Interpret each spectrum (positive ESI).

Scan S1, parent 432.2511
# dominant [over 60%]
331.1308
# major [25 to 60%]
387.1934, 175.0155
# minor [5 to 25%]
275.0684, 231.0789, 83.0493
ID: Ranked ion formulas (unconfirmed): C21H39NO6P+, score 0.37. Losses from the precursor: C2H7N to 387.1934. Low-mass fragments fit 83.0493 C5H7O+. RT = 9.6 min

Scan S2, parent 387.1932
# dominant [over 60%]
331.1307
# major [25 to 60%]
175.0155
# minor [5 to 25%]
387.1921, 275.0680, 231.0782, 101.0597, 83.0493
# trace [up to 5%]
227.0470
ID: Ranked ion formulas (unconfirmed): C19H32O6P+, score 0.58; C24H28NaO3+, score 0.10. If C19H32O6P+: fragments: 331.1307 C15H24O6P+, 275.0680 C11H16O6P+, 231.0782 C10H16O4P+, 227.0470 C10H12O4P+, 175.0155 C6H8O4P+, 101.0597 C5H9O2+, 83.0493 C5H7O+. Losses from the precursor: C4H8 to 331.1307. RT = 9.6 min

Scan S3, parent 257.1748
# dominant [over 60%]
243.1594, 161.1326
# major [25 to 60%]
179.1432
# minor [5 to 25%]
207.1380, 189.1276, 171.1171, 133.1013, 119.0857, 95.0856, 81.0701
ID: A weak lead: FA 13:2;O2 methyl ester, C14H24O4, [M+H]+. RT = 9.6 min.
Assigned peaks: 243.1594 = C13H23O4+ (loss of CH2); 207.1380 = C13H19O2+ (loss of CH6O2); 189.1276 = C13H17O+ (loss of CH8O3); 179.1432 = C12H19O+ (loss of C2H6O3); 171.1171 = C13H15+ (loss of CH10O4); 161.1326 = C12H17+ (loss of C2H8O4); 133.1013 = C10H13+; 119.0857 = C9H11+; 95.0856 = C7H11+; 81.0701 = C6H9+

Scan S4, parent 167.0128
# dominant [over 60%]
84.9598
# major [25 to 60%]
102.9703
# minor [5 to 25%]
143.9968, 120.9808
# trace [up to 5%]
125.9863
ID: Reads as inorganic or metal-containing ion. RT = 9.7 min

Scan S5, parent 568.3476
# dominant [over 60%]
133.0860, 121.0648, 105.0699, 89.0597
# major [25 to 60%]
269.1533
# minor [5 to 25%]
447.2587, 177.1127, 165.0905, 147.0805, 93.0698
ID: C30H50NO9+; most likely C30H46O9 as [M+NH4]+. No structure assigned. RT = 9.7 min.
Chance of each structure for C30H46O9 [M+NH4]+: 0.10 CC(c1ccccc1)c1ccc(OCCOCCOCCOCCOCCOCCOCCOCCO)cc1 (in silico); 0.90 something else
Assigned peaks: 447.2587 = C22H39O9+; 269.1533 = C18H21O2+; 177.1127 = C8H17O4+; 165.0905 = C10H13O2+; 147.0805 = C10H11O+; 133.0860 = C6H13O3+; 121.0648 = C8H9O+; 105.0699 = C8H9+; 93.0698 = C7H9+; 89.0597 = C4H9O2+

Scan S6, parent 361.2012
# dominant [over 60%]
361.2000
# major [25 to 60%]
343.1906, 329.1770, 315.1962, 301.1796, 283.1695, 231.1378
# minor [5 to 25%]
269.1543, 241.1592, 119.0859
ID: Ion formula C21H29O5+; adduct and structure open. RT = 9.8 min.
Assigned peaks: 361.2000 = C21H29O5+ (precursor); 343.1906 = C21H27O4+ (loss of H2O); 315.1962 = C20H27O3+ (loss of CH2O2); 301.1796 = C19H25O3+ (loss of C2H4O2); 283.1695 = C19H23O2+ (loss of C2H6O3); 269.1543 = C18H21O2+ (loss of C3H8O3); 241.1592 = C17H21O+; 231.1378 = C15H19O2+; 119.0859 = C9H11+

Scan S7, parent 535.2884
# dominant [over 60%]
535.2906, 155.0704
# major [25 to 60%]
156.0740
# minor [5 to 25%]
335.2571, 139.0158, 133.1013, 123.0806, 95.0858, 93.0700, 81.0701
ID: C27H44NaO9+; most likely C27H44O9 as [M+Na]+. No structure assigned. This ion alone may not settle the call. RT = 9.8 min.
Assigned peaks: 535.2906 = C27H44NaO9+ (precursor); 335.2571 = C19H36NaO3+; 155.0704 = C8H11O3+; 133.1013 = C10H13+; 123.0806 = C8H11O+; 95.0858 = C7H11+; 93.0700 = C7H9+; 81.0701 = C6H9+

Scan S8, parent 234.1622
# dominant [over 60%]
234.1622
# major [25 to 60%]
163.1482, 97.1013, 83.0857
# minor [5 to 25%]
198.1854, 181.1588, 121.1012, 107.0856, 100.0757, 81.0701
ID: [M+H]+ of C12H24ClNO; a weak lead is 12-chlorododecanamide, NC(=O)CCCCCCCCCCCCl or something close to it. RT = 9.8 min.
Chance of each structure for C12H24ClNO [M+H]+: 0.68 12-chlorododecanamide, NC(=O)CCCCCCCCCCCCl; 0.32 something else
Assigned peaks: 234.1622 = C12H25ClNO+ (precursor); 198.1854 = C12H24NO+ (loss of HCl); 121.1012 = C9H13+; 107.0856 = C8H11+; 100.0757 = C5H10NO+; 97.1013 = C7H13+; 83.0857 = C6H11+; 81.0701 = C6H9+

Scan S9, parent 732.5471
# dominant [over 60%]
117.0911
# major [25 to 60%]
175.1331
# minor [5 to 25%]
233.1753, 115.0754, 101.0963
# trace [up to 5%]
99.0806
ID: [M+NH4]+ of C36H74O13, probably PPG (12), CC(O)COC(C)COC(C)COC(C)COC(C)COC(C)COC(C)COC(C)COC(C)COC(C)COC(C)COC(C)CO. RT = 9.9 min.
Chance of each structure for C36H74O13 [M+NH4]+: 0.89 PPG (12), CC(O)COC(C)COC(C)COC(C)COC(C)COC(C)COC(C)COC(C)COC(C)COC(C)COC(C)COC(C)CO; 0.11 something else
Assigned peaks: 233.1753 = C12H25O4+; 175.1331 = C9H19O3+; 117.0911 = C6H13O2+; 115.0754 = C6H11O2+; 101.0963 = C6H13O+; 99.0806 = C6H11O+

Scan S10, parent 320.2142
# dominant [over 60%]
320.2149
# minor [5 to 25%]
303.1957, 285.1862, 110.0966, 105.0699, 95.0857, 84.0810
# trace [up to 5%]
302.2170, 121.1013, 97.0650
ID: Low-mass fragments fit 121.1013 C9H13+, 110.0966 C7H12N+, 105.0699 C8H9+, 97.0650 C6H9O+, 95.0857 C7H11+, 84.0810 C5H10N+. RT = 9.9 min

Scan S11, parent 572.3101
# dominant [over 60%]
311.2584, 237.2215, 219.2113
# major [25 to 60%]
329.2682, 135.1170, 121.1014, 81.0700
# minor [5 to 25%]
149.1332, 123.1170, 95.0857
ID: Probably SQMG 16:1, C25H46O11S, as [M+NH4]+. RT = 10.0 min.
Assigned peaks: 329.2682 = C19H37O4+; 311.2584 = C19H35O3+; 237.2215 = C16H29O+; 219.2113 = C16H27+; 149.1332 = C11H17+; 135.1170 = C10H15+; 123.1170 = C9H15+; 121.1014 = C9H13+; 95.0857 = C7H11+; 81.0700 = C6H9+

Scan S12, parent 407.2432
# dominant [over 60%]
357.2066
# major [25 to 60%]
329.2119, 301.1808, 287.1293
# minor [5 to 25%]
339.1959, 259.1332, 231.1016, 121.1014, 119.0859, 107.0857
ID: C23H35O6+; most likely C23H34O6 as [M+H]+. No structure assigned. RT = 10.0 min.
Assigned peaks: 357.2066 = C22H29O4+ (loss of CH6O2); 339.1959 = C22H27O3+ (loss of CH8O3); 329.2119 = C21H29O3+ (loss of C2H6O3); 301.1808 = C19H25O3+; 259.1332 = C16H19O3+; 231.1016 = C14H15O3+; 121.1014 = C9H13+; 119.0859 = C9H11+; 107.0857 = C8H11+

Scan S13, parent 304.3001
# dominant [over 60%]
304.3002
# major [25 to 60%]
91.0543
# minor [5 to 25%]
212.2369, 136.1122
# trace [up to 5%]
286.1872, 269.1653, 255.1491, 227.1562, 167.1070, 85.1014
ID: C21H38N+; most likely C21H38N as [M]+. No structure assigned. RT = 10.0 min.
Chance of each structure for C21H38N [M]+: 0.30 Benzododecinium, CCCCCCCCCCCC[N+](C)(C)Cc1ccccc1; 0.05 benzyl-dodecan-2-yl-dimethylazanium, CCCCCCCCCCC(C)[N+](C)(C)Cc1ccccc1; 0.65 something else
Assigned peaks: 304.3002 = C21H38N+ (precursor); 212.2369 = C14H30N+ (loss of C7H8); 136.1122 = C9H14N+; 91.0543 = C7H7+; 85.1014 = C6H13+

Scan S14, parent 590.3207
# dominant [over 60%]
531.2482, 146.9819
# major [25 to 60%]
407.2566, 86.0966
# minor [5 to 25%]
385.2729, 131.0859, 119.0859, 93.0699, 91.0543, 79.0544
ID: A weak lead: LPC 22:6, C30H50NO7P, [M+Na]+. RT = 10.0 min.
Assigned peaks: 531.2482 = C27H41NaO7P+ (loss of C3H9N); 146.9819 = C2H5NaO4P+; 131.0859 = C10H11+; 119.0859 = C9H11+; 93.0699 = C7H9+; 91.0543 = C7H7+; 86.0966 = C5H12N+; 79.0544 = C6H7+

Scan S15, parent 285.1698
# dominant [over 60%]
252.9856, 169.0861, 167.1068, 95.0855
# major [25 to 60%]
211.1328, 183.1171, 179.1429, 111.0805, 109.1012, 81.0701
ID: C15H25O5+; most likely C15H24O5 as [M+H]+. No structure assigned. RT = 10.0 min.
Assigned peaks: 211.1328 = C12H19O3+ (loss of C3H6O2); 183.1171 = C14H15+; 179.1429 = C12H19O+; 169.0861 = C9H13O3+; 167.1068 = C10H15O2+; 111.0805 = C7H11O+; 109.1012 = C8H13+; 95.0855 = C7H11+; 81.0701 = C6H9+

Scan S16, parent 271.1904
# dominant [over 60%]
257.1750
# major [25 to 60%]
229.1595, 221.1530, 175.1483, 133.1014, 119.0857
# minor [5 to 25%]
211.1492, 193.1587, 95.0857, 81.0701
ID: A weak lead: FA 14:2;O2 methyl ester, C15H26O4, [M+H]+. RT = 10.0 min.
Assigned peaks: 257.1750 = C14H25O4+ (loss of CH2); 221.1530 = C14H21O2+ (loss of CH6O2); 193.1587 = C13H21O+ (loss of C2H6O3); 175.1483 = C13H19+ (loss of C2H8O4); 133.1014 = C10H13+; 119.0857 = C9H11+; 95.0857 = C7H11+; 81.0701 = C6H9+

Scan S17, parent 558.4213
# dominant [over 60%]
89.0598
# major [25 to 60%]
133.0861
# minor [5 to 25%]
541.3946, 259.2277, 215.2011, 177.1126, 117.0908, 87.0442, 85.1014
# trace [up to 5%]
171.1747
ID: [M+NH4]+ of C27H56O10; best candidate, uncertain: CCCCCCCCCOCCOCCOCCOCCOCCOCCOCCOCCOCCO. Likely class: Organooxygen compounds. RT = 10.0 min.
Chance of each structure for C27H56O10 [M+NH4]+: 0.70 CCCCCCCCCOCCOCCOCCOCCOCCOCCOCCOCCOCCO; 0.30 something else
Assigned peaks: 541.3946 = C27H57O10+ (loss of NH3); 259.2277 = C15H31O3+; 215.2011 = C13H27O2+; 177.1126 = C8H17O4+; 171.1747 = C11H23O+; 133.0861 = C6H13O3+; 117.0908 = C6H13O2+; 89.0598 = C4H9O2+; 87.0442 = C4H7O2+; 85.1014 = C6H13+

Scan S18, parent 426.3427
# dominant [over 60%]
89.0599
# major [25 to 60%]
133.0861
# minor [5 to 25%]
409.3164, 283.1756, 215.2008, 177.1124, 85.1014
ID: [M+NH4]+ of C21H44O7; best candidate, uncertain: CCCCCCCCCOCCOCCOCCOCCOCCOCCO. RT = 10.0 min.
Chance of each structure for C21H44O7 [M+NH4]+: 0.66 CCCCCCCCCOCCOCCOCCOCCOCCOCCO; 0.34 something else
Assigned peaks: 409.3164 = C21H45O7+ (loss of NH3); 283.1756 = C12H27O7+; 215.2008 = C13H27O2+; 177.1124 = C8H17O4+; 133.0861 = C6H13O3+; 89.0599 = C4H9O2+; 85.1014 = C6H13+

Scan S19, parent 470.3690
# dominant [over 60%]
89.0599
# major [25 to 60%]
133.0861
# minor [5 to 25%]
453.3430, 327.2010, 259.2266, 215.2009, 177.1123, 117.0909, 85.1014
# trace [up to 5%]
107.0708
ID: [M+NH4]+ of C23H48O8; best candidate, uncertain: CCCCCCCCCOCCOCCOCCOCCOCCOCCOCCO. RT = 10.1 min.
Chance of each structure for C23H48O8 [M+NH4]+: 0.62 CCCCCCCCCOCCOCCOCCOCCOCCOCCOCCO; 0.38 something else
Assigned peaks: 453.3430 = C23H49O8+ (loss of NH3); 327.2010 = C14H31O8+; 215.2009 = C13H27O2+; 177.1123 = C8H17O4+; 133.0861 = C6H13O3+; 117.0909 = C6H13O2+; 107.0708 = C4H11O3+; 89.0599 = C4H9O2+; 85.1014 = C6H13+

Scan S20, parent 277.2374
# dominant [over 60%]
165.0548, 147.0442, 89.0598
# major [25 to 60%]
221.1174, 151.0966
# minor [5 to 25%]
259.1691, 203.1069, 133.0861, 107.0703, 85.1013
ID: [M+H]+ of C15H32O4; best candidate, uncertain: 2-[2-(2-nonoxyethoxy)ethoxy]ethanol, CCCCCCCCCOCCOCCOCCO. RT = 10.1 min

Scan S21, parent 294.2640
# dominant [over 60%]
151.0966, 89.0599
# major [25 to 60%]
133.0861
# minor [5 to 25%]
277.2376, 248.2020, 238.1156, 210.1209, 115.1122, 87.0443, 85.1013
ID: [M+NH4]+ of C15H32O4; best candidate, uncertain: 2-[2-(2-nonoxyethoxy)ethoxy]ethanol, CCCCCCCCCOCCOCCOCCO. RT = 10.1 min.
Chance of each structure for C15H32O4 [M+NH4]+: 0.55 2-[2-(2-nonoxyethoxy)ethoxy]ethanol, CCCCCCCCCOCCOCCOCCO; 0.03 2-[2-[2-(7-methyloctoxy)ethoxy]ethoxy]ethanol, CC(C)CCCCCCOCCOCCOCCO; 0.42 something else
Assigned peaks: 277.2376 = C15H33O4+ (loss of NH3); 151.0966 = C6H15O4+; 115.1122 = C7H15O+; 87.0443 = C4H7O2+; 85.1013 = C6H13+

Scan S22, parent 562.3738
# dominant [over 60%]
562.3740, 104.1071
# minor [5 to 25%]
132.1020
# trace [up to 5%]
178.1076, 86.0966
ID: [M+H]+ of C32H51NO7; a weak lead is LDGCC 22:6, CCC=CCC=CCC=CCC=CCC=CCC=CCCC(=O)OCC(O)COC(OCC[N+](C)(C)C)C(=O)[O-] or something close to it. RT = 10.1 min.
Chance of each structure for C32H51NO7 [M+H]+: 0.67 LDGCC 22:6, CCC=CCC=CCC=CCC=CCC=CCC=CCCC(=O)OCC(O)COC(OCC[N+](C)(C)C)C(=O)[O-]; 0.03 CCC=CCC=CCC=CCC=CCC=CCC=CCCC(=O)OC(CO)COC(OCC[N+](C)(C)C)C(=O)[O-] (in silico); 0.30 something else
Assigned peaks: 562.3740 = C32H52NO7+ (precursor); 178.1076 = C7H16NO4+; 132.1020 = C6H14NO2+; 104.1071 = C5H14NO+; 86.0966 = C5H12N+

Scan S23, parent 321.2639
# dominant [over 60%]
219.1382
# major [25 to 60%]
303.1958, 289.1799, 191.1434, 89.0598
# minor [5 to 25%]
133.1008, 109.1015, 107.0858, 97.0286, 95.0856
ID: C17H37O5+; most likely C17H36O5 as [M+H]+. No structure assigned. A better scan would help confirm this. RT = 10.1 min.
Chance of each structure for C17H36O5 [M+H]+: 0.24 2-[2-[2-(2-nonoxyethoxy)ethoxy]ethoxy]ethanol, CCCCCCCCCOCCOCCOCCOCCO; 0.76 something else
Assigned peaks: 133.1008 = C10H13+; 109.1015 = C8H13+; 107.0858 = C8H11+; 97.0286 = C5H5O2+; 95.0856 = C7H11+

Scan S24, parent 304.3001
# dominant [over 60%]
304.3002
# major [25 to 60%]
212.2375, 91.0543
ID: Benzododecinium, CCCCCCCCCCCC[N+](C)(C)Cc1ccccc1 or a close isomer (C21H38N, [M]+). RT = 10.1 min.
Chance of each structure for C21H38N [M]+: 0.97 Benzododecinium, CCCCCCCCCCCC[N+](C)(C)Cc1ccccc1; 0.03 something else
Assigned peaks: 304.3002 = C21H38N+ (precursor); 212.2375 = C14H30N+ (loss of C7H8); 91.0543 = C7H7+

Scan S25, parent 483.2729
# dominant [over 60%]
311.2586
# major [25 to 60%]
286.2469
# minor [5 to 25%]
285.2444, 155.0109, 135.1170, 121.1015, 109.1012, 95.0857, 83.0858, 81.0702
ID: C22H44O9P+; most likely C22H43O9P as [M+H]+. No structure assigned. Likely class: Glycerophospholipids. RT = 10.1 min.
Assigned peaks: 311.2586 = C19H35O3+; 155.0109 = C3H8O5P+; 135.1170 = C10H15+; 121.1015 = C9H13+; 109.1012 = C8H13+; 95.0857 = C7H11+; 83.0858 = C6H11+; 81.0702 = C6H9+

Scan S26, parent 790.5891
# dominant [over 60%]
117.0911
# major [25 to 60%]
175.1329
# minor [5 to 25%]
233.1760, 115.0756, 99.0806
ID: [M+NH4]+ of C39H80O14, probably CC(O)COC(C)COC(C)COC(C)COC(C)COC(C)COC(C)COC(C)COC(C)COC(C)COC(C)COC(C)COC(C)CO. RT = 10.1 min.
Chance of each structure for C39H80O14 [M+NH4]+: 0.75 CC(O)COC(C)COC(C)COC(C)COC(C)COC(C)COC(C)COC(C)COC(C)COC(C)COC(C)COC(C)COC(C)CO; 0.25 something else
Assigned peaks: 175.1329 = C9H19O3+; 117.0911 = C6H13O2+; 115.0756 = C6H11O2+; 99.0806 = C6H11O+

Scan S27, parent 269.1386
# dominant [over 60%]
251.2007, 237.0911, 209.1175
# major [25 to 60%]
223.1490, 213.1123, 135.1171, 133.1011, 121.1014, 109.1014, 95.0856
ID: C14H21O5+; most likely C14H20O5 as [M+H]+. No structure assigned. RT = 10.1 min.
Assigned peaks: 213.1123 = C11H17O4+ (loss of C3H4O); 209.1175 = C12H17O3+ (loss of C2H4O2); 135.1171 = C10H15+; 133.1011 = C10H13+; 121.1014 = C9H13+; 109.1014 = C8H13+; 95.0856 = C7H11+

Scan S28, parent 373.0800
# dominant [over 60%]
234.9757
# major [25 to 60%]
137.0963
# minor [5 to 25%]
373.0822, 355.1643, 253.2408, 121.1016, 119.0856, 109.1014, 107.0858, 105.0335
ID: Ranked ion formulas (unconfirmed): C15H18ClN2O7+, score 0.26; C20H22BrO2+, score 0.16. Low-mass fragments fit 137.0963 C9H13O+, 121.1016 C9H13+, 119.0856 C9H11+, 109.1014 C8H13+, 107.0858 C8H11+. RT = 10.2 min

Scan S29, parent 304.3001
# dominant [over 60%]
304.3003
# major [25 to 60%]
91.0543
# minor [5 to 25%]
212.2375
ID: Benzododecinium, CCCCCCCCCCCC[N+](C)(C)Cc1ccccc1 or a close isomer (C21H38N, [M]+). Likely class: Benzene and substituted derivatives. RT = 10.2 min.
Chance of each structure for C21H38N [M]+: 0.97 Benzododecinium, CCCCCCCCCCCC[N+](C)(C)Cc1ccccc1; 0.03 something else
Assigned peaks: 304.3003 = C21H38N+ (precursor); 212.2375 = C14H30N+ (loss of C7H8); 91.0543 = C7H7+

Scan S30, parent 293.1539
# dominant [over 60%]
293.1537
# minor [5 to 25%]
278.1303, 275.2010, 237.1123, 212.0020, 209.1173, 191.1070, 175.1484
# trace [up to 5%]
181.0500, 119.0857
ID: Ion formula C20H21O2+; adduct and structure open. This ion alone may not settle the call. RT = 10.2 min.
Assigned peaks: 293.1537 = C20H21O2+ (precursor); 278.1303 = C19H18O2+•; 191.1070 = C12H15O2+; 119.0857 = C9H11+

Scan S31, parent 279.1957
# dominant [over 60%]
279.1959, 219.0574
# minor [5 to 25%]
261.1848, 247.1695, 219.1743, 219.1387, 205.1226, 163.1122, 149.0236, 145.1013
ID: Ion formula C17H27O3+; adduct and structure open. RT = 10.2 min

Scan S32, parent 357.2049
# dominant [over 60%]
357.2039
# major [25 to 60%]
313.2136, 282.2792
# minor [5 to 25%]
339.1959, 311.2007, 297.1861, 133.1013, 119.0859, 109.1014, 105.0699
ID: Best ion formula, uncertain: C20H30NaO4+. RT = 10.2 min.
Assigned peaks: 357.2039 = C20H30NaO4+ (precursor); 313.2136 = C19H30NaO2+ (loss of CO2); 297.1861 = C20H25O2+ (loss of H5NaO2); 133.1013 = C10H13+; 119.0859 = C9H11+; 109.1014 = C8H13+; 105.0699 = C8H9+

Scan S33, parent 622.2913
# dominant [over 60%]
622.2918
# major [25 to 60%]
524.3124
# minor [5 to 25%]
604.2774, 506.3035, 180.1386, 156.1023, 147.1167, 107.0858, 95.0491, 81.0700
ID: Low-mass fragments fit 156.1023 C8H14NO2+, 147.1167 C11H15+, 107.0858 C8H11+, 95.0491 C6H7O+, 81.0700 C6H9+. RT = 10.2 min

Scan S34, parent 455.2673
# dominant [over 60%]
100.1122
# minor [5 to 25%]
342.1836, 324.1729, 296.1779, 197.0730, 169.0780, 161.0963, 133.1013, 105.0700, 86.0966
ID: Low-mass fragments fit 133.1013 C10H13+, 105.0700 C8H9+, 100.1122 C6H14N+, 86.0966 C5H12N+. RT = 10.2 min

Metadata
Source given for the study: environmental samples
Instrument: Q Exactive
Run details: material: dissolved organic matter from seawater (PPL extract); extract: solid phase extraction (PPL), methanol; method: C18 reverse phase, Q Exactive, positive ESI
Dataset: Lab ETNP 2017 and 2018
Tags: DOM, marine metabolomes
MassIVE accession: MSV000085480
